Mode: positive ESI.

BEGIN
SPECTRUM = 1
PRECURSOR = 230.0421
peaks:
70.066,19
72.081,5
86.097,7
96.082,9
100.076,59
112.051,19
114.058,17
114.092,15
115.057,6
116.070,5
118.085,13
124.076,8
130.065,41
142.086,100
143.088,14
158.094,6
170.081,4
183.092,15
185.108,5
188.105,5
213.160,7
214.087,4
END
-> The ion is C10H9NNaO4+. Another ion of the same compound would help confirm this. Much of the strong signal is not assigned to this ion. Observed at 0.2 min.

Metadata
Sample origin: Mus musculus
MS platform: maXis
Study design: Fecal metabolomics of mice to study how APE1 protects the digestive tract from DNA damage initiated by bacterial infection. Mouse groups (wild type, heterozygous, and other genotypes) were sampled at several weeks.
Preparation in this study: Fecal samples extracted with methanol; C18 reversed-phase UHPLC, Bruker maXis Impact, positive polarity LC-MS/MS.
This injection: method: C18 RP-UHPLC, positive mode, maXis Impact; material: feces; extract: methanol
Study: SEED Mouse Fecal
Tags: mouse, fecal, SEED
MassIVE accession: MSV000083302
